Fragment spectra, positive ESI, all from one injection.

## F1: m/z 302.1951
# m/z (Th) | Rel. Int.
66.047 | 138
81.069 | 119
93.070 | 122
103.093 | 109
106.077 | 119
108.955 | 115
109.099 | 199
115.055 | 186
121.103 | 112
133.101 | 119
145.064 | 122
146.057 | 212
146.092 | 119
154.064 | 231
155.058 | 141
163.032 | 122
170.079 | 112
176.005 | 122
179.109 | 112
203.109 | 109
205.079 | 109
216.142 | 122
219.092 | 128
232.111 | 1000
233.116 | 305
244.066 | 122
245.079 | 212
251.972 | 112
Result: Small ions: 133.101 C10H13+, 115.055 C9H7+, 93.070 C7H9+, 81.069 C6H9+. Retention 7.1 min.

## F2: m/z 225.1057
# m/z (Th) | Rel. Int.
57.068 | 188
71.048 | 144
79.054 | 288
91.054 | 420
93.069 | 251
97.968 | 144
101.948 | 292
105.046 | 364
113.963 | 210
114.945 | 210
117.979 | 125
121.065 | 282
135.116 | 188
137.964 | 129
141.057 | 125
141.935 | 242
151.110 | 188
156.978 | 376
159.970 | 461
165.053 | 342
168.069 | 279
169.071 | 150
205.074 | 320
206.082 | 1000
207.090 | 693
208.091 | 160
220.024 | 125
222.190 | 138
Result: Tentative composition C14H13N2O+. This spectrum alone may not be enough to confirm it. Retention 7.1 min.

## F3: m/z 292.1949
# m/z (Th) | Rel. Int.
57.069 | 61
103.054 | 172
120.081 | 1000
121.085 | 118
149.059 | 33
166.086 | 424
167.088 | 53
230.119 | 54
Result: Likely Phe-C8:0, CCCCCCCC(=O)NC(Cc1ccccc1)C(=O)O (C17H25NO3, [M+H]+). Class: Carboxylic acids and derivatives. Estimated probability 0.70. Retention 6.8 min.
Ranked candidates for C17H25NO3 [M+H]+: 0.70 Phe-C8:0, CCCCCCCC(=O)NC(Cc1ccccc1)C(=O)O; 0.30 none of these
Peak formulas, by exact mass: 166.086 C9H12NO2+ (piece *NC(Cc1ccccc1)C(=O)O); 120.081 C8H10N+ phenylalanine immonium; 103.054 C8H7+; 57.069 C4H9+ (piece *CCCC)

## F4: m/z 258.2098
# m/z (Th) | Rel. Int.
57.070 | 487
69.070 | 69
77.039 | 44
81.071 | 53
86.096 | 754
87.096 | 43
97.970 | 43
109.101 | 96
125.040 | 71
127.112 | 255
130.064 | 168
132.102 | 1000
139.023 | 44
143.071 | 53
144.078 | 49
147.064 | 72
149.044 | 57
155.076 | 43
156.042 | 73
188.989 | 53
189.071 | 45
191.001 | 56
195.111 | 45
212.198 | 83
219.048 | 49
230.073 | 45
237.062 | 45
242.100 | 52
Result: Tentatively Leu-C8:0, CCCCCCCC(=O)NC(CC(C)C)C(=O)O or a related isomer (C14H27NO3, [M+H]+). Class: Carboxylic acids and derivatives. Estimated probability 0.55. Retention 6.6 min.
Ranked candidates for C14H27NO3 [M+H]+: 0.55 Leu-C8:0, CCCCCCCC(=O)NC(CC(C)C)C(=O)O; 0.45 none of these
Peak formulas, by exact mass: 143.071 C7H11O3+; 132.102 C6H14NO2+; 127.112 C8H15O+; 109.101 C8H13+; 86.096 C5H12N+; 81.071 C6H9+; 77.039 C6H5+; 69.070 C5H9+; 57.070 C4H9+

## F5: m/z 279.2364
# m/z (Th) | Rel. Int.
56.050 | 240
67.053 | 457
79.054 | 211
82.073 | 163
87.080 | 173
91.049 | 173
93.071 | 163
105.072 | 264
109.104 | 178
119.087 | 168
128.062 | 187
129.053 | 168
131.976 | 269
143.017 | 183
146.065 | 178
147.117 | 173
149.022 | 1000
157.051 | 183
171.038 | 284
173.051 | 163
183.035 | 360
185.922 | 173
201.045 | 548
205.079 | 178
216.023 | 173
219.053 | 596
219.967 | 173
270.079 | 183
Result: Tentative composition C18H31O2+. This scan alone may not settle the call. Retention 6.9 min.

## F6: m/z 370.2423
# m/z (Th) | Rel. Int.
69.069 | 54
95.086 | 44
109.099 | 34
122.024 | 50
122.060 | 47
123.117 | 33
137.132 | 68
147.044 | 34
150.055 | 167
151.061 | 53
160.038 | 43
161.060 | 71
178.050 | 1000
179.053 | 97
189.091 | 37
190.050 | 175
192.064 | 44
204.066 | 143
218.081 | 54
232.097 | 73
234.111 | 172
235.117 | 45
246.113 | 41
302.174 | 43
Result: Tentatively Chartarutine B, CC(C)=CCCC(C)=CCCC(C)=CCc1c(O)cc2c(c1O)CNC2=O or a related isomer (C23H31NO3, [M+H]+). Class: Prenol lipids. Estimated probability 0.51. Retention 6.7 min.
Ranked candidates for C23H31NO3 [M+H]+: 0.23 Chartarutine B, CC(C)=CCCC(C)=CCCC(C)=CCc1c(O)cc2c(c1O)CNC2=O; 0.77 none of these
Peak formulas, by exact mass: 302.174 C18H24NO3+ loss of C5H8; 246.113 C14H16NO3+; 234.111 C13H16NO3+; 232.097 C13H14NO3+; 218.081 C12H12NO3+; 204.066 C11H10NO3+; 192.064 C10H10NO3+; 190.050 C10H8NO3+; 178.050 C9H8NO3+; 161.060 C10H9O2+; 160.038 C9H6NO2+; 150.055 C8H8NO2+; 137.132 C10H17+; 122.060 C7H8NO+; 122.024 C6H4NO2+; 95.086 C7H11+; 69.069 C5H9+

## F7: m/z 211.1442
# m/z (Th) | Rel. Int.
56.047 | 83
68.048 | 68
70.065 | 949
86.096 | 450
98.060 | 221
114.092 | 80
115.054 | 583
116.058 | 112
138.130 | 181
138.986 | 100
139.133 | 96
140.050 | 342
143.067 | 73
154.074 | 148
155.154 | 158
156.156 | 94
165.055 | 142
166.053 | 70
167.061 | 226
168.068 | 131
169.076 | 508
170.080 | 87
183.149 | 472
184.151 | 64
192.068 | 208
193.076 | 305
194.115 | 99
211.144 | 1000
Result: Mass differences fit NH3 to 194.115. Small ions: 155.154 C9H19N2+, 114.092 C6H12NO+, 86.096 C5H12N+, 70.065 C4H8N+. Possible markers: 86.096 (leucine or isoleucine immonium), 70.065 (proline immonium). Retention 6.5 min.

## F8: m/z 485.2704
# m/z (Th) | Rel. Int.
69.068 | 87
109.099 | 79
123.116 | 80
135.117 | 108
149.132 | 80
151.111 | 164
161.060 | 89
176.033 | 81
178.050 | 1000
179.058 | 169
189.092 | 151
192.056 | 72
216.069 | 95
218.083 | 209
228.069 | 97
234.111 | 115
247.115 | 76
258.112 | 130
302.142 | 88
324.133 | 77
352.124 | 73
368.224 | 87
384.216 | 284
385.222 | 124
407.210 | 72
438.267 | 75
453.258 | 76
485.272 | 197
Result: Small ions: 149.132 C11H17+, 135.117 C10H15+, 123.116 C9H15+. Retention 7.1 min.

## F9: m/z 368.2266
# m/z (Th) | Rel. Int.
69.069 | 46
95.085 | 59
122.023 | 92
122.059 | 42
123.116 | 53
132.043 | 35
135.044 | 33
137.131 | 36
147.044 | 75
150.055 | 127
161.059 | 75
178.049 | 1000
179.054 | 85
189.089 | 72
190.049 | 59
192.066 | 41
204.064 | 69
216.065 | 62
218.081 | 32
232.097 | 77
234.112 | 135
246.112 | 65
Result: Tentative composition C23H30NO3+. Estimated probability 0.89. Retention 6.9 min.
Peak formulas, by exact mass: 246.112 C14H16NO3+; 234.112 C13H16NO3+; 232.097 C13H14NO3+; 216.065 C12H10NO3+; 204.064 C11H10NO3+; 192.066 C10H10NO3+; 190.049 C10H8NO3+; 189.089 C12H13O2+; 178.049 C9H8NO3+; 161.059 C10H9O2+; 150.055 C8H8NO2+; 147.044 C9H7O2+; 123.116 C9H15+; 122.059 C7H8NO+; 122.023 C6H4NO2+; 95.085 C7H11+; 69.069 C5H9+

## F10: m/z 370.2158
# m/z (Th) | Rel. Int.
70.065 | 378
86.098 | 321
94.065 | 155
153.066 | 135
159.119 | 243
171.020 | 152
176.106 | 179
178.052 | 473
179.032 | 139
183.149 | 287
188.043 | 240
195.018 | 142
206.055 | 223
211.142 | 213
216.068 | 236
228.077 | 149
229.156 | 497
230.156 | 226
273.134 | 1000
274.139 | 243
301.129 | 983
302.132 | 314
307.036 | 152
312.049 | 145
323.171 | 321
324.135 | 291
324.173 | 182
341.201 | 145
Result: Small ions: 94.065 C6H8N+, 70.065 C4H8N+. Possible markers: 70.065 (proline immonium). Retention 6.6 min.

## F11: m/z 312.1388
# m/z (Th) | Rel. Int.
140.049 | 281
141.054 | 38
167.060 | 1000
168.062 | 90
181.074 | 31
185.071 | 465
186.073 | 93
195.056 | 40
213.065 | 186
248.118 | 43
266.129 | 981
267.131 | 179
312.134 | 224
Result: Tentatively CC(C)C(NC(=O)c1cc2c(cn1)[nH]c1ccccc12)C(=O)O (C17H17N3O3, [M+H]+). Estimated probability 0.57. Retention 6.8 min.
Ranked candidates for C17H17N3O3 [M+H]+: 0.57 CC(C)C(NC(=O)c1cc2c(cn1)[nH]c1ccccc12)C(=O)O; 0.05 CC(C)C(NC(=O)c1nccc2c1[nH]c1ccccc12)C(=O)O (in silico); 0.38 none of these
Peak formulas, by exact mass: 312.134 precursor; 266.129 C16H16N3O+ loss of CH2O2; 248.118 C16H14N3+ loss of CH2O2 + H2O; 213.065 C12H9N2O2+ loss of C5H9NO; 185.071 C11H9N2O+; 167.060 C11H7N2+; 140.049 C10H6N+

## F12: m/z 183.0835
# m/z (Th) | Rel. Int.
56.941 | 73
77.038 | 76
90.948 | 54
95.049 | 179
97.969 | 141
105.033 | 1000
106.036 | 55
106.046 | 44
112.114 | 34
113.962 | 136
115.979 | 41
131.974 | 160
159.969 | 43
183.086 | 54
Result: Likely Benzophenone, O=C(c1ccccc1)c1ccccc1 (C13H10O, [M+H]+). Class: Benzene and substituted derivatives. Estimated probability 0.71. Retention 6.8 min.
Ranked candidates for C13H10O [M+H]+: 0.71 Benzophenone, O=C(c1ccccc1)c1ccccc1; 0.06 1-phenylhepta-2,4-diyn-1-one, CCC#CC#CC(=O)c1ccccc1; 0.05 2-cyclopenta-2,4-dien-1-ylidene-1-phenylethanone, O=C(C=C1C=CC=C1)c1ccccc1; 0.03 C=C1C=CC=C1C(=O)c1ccccc1 (in silico); 0.15 none of these
Peak formulas, by exact mass: 105.033 C7H5O+ benzoyl; 95.049 C6H7O+ loss of C7H4; 77.038 C6H5+ phenyl

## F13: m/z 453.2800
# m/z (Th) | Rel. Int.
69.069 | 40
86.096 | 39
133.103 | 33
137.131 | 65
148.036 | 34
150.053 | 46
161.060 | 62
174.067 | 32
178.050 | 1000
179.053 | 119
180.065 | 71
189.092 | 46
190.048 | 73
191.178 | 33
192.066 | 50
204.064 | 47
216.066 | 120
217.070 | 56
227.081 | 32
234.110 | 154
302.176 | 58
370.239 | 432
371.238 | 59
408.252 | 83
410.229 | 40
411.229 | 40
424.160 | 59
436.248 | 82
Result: Tentative composition C27H37N2O4+. Estimated probability 0.62. Retention 6.8 min.
Peak formulas, by exact mass: 436.248 C27H34NO4+ loss of NH3; 411.229 C24H31N2O4+ loss of C3H6; 408.252 C26H34NO3+ loss of CH3NO; 216.066 C12H10NO3+; 192.066 C10H10NO3+; 189.092 C12H13O2+; 180.065 C9H10NO3+; 178.050 C9H8NO3+; 161.060 C10H9O2+; 137.131 C10H17+; 69.069 C5H9+

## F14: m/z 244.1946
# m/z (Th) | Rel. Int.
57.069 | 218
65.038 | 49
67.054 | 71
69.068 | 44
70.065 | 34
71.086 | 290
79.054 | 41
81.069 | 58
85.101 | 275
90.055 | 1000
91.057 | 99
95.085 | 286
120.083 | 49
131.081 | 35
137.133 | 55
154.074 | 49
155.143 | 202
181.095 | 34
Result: Likely formula C13H25NO3 ([M+H]+, ion C13H26NO3+). Class: Carboxylic acids and derivatives. Estimated probability 0.94. Retention 6.6 min.
Ranked candidates for C13H25NO3 [M+H]+: 0.24 Ala-C10:0, CCCCCCCCCC(=O)NC(C)C(=O)O; 0.76 none of these
Peak formulas, by exact mass: 155.143 C10H19O+ loss of C3H7NO2; 95.085 C7H11+; 90.055 C3H8NO2+; 85.101 C6H13+; 81.069 C6H9+; 79.054 C6H7+; 71.086 C5H11+; 67.054 C5H7+; 65.038 C5H5+; 57.069 C4H9+

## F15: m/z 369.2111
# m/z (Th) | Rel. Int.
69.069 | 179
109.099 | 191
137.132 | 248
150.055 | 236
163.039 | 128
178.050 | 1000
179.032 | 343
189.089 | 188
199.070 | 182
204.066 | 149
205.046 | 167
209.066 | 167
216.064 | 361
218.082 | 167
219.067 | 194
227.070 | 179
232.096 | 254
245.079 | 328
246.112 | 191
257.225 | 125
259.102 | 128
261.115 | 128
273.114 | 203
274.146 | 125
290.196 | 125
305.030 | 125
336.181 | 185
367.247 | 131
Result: Tentative composition C23H29O4+. This scan alone may not settle the call. Some main peaks are unassigned, so the spectrum may be mixed. Retention 7.1 min.

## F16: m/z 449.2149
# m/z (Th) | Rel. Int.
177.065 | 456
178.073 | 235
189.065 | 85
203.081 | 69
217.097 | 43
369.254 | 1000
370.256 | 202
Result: Likely formula C23H32N2O5S ([M+H]+, ion C23H33N2O5S+). Class: Prenol lipids. Estimated probability 0.89. Retention 7.0 min.
Ranked candidates for C23H32N2O5S [M+H]+: 0.49 Chartarutine D, CC(C)=CCCC(C)=CCCC(C)=CCc1c(O)cc2c(c1OS(=O)(=O)O)CN=C2N; 0.51 none of these
Peak formulas, by exact mass: 369.254 C23H33N2O2+ loss of SO3; 217.097 C12H13N2O2+; 203.081 C11H11N2O2+; 189.065 C10H9N2O2+; 178.073 C9H10N2O2+•; 177.065 C9H9N2O2+

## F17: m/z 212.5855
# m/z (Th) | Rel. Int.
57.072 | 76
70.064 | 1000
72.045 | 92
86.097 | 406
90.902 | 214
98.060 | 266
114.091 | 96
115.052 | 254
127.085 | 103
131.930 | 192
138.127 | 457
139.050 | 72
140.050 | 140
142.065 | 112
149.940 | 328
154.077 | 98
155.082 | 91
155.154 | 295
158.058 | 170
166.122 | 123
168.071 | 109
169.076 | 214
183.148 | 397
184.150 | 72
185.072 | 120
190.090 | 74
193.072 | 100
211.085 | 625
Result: No confident match or formula. Retention 6.9 min.

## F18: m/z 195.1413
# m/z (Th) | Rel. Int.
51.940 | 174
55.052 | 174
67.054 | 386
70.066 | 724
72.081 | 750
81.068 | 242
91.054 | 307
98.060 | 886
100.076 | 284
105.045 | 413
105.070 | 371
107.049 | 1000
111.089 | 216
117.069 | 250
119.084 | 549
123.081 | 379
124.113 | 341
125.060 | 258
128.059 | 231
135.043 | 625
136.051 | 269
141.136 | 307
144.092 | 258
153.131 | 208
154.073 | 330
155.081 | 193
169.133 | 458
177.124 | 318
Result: No confident match or formula. Retention 7.1 min.

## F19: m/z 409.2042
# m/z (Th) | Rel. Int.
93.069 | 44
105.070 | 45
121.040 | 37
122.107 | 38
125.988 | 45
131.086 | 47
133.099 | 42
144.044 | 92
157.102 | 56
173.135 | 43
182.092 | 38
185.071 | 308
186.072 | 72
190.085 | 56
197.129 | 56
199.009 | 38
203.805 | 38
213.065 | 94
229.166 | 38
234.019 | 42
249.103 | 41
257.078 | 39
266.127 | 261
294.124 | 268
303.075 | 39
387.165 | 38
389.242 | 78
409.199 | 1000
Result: Small ions: 131.086 C10H11+, 105.070 C8H9+, 93.069 C7H9+. Retention 7.1 min.

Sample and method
Acquired on: Xevo G2 Q-Tof
Run type: medium control
Project: Stachybotrys at
